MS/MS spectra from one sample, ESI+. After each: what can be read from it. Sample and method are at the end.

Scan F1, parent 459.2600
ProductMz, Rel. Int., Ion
59.0496, 0.399, C3H7O+
71.0495, 0.316, C4H7O+
97.1012, 0.518, C7H13+
99.0441, 0.383, C5H7O2+
107.0855, 0.510, C8H11+
109.1012, 0.437, C8H13+
125.0961, 0.861, 
133.1012, 1.000, 
151.1118, 0.551, C10H15O+
161.0960, 0.345, C11H13O+
189.1122, 0.484, C9H17O4+
215.1277, 0.275, C11H19O4+
227.1279, 0.435, C12H19O4+
261.0418, 0.481, 
What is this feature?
Best ion formula, uncertain: C23H39O9+. Estimated probability 0.83. Retention time: 3.8 min.

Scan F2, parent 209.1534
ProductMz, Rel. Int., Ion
71.0494, 0.448, C4H7O+
84.9598, 0.455, 
93.0699, 0.290, C7H9+
99.0441, 0.639, C5H7O2+
107.0855, 0.277, C8H11+
123.0804, 1.000, 
131.0855, 0.266, C10H11+ (loss of C3H10O2)
133.1011, 0.430, 
135.0803, 0.225, 
149.1326, 0.206, C11H17+ (loss of C2H4O2)
151.1118, 0.621, C10H15O+ (loss of C3H6O)
153.0910, 0.200, C9H13O2+ (loss of C4H8)
173.1325, 0.212, C13H17+ (loss of 2 H2O)
209.1534, 0.259, C13H21O2+ (precursor)
Best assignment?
Likely formula C13H20O2 ([M+H]+, ion C13H21O2+). Estimated probability 0.83. Retention time: 3.8 min.

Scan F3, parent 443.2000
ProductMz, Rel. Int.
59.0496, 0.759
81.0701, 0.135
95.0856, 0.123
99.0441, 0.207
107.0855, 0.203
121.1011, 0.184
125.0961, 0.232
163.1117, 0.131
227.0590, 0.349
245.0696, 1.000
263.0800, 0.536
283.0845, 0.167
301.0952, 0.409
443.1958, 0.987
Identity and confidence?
By mass alone: 107.0855 C8H11+, 95.0856 C7H11+, 81.0701 C6H9+, 59.0496 C3H7O+. Ranked ion formulas (unconfirmed): C24H31N2O4S+, score 0.39. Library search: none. Retention time: 3.8 min.

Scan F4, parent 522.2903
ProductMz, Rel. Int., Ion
67.0546, 0.083, C5H7+
97.1013, 0.241, C7H13+
107.0855, 0.104, C8H11+
125.0961, 0.337, 
133.1012, 0.110, 
161.0961, 0.163, C11H13O+
179.1067, 0.117, C11H15O2+
189.1121, 0.300, C9H17O4+
197.1171, 0.118, C11H17O3+
227.1279, 1.000, C12H19O4+
243.1225, 0.102, C12H19O5+
245.1383, 0.436, C12H21O5+
317.1593, 0.179, C15H25O7+
487.2538, 0.375, C24H39O10+ (loss of H2O + NH3)
Which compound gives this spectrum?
Best ion formula, uncertain: C24H44NO11+. Retention time: 3.8 min.

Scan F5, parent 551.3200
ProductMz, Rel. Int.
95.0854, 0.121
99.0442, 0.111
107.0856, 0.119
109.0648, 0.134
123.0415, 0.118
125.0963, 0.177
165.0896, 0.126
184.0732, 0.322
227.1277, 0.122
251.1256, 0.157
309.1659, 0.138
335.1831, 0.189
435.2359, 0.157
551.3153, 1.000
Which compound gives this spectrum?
By mass alone: 107.0856 C8H11+, 95.0854 C7H11+. Ranked ion formulas (unconfirmed): C28H48NaO9+, score 0.10. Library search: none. Retention time: 3.8 min.

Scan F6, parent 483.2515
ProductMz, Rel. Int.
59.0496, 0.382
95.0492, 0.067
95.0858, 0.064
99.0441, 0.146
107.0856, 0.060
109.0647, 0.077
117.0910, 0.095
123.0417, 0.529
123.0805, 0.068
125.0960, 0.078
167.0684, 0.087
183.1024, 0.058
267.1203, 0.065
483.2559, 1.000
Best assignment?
By mass alone: 107.0856 C8H11+, 95.0858 C7H11+, 59.0496 C3H7O+. Formula: undetermined. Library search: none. Retention time: 3.8 min.

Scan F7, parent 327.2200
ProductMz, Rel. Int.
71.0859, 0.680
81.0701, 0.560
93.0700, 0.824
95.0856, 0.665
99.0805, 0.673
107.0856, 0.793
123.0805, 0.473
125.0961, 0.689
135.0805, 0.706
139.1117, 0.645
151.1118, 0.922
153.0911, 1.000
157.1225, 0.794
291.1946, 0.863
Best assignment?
By mass alone: 107.0856 C8H11+, 95.0856 C7H11+, 93.0700 C7H9+, 81.0701 C6H9+, 71.0859 C5H11+. Formula: undetermined. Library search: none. Retention time: 3.8 min.

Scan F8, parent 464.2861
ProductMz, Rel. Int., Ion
71.0495, 0.294, C4H7O+
97.1013, 0.522, C7H13+
107.0855, 0.359, C8H11+
121.1012, 0.257, 
125.0961, 0.960, 
139.1117, 0.460, C9H15O+
149.0961, 0.234, C10H13O+
185.1174, 0.233, C10H17O3+
189.1121, 0.942, C9H17O4+
227.1279, 0.533, C12H19O4+
245.1381, 1.000, C12H21O5+
259.1537, 0.851, C13H23O5+
411.2379, 0.271, C22H35O7+ (loss of 2 H2O + NH3)
429.2483, 0.761, C22H37O8+ (loss of H2O + NH3)
Best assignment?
Best ion formula, uncertain: C22H42NO9+. Retention time: 3.8 min.

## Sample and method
Organism: Homo sapiens
Mass spectrometer: Q Exactive
Clinical group: healthy
Material: vagina
Method: C18 positive ESI, Q Exactive
Extract: ethanol-water (9:1)
Dataset: Amerindians UrbanizationGradient
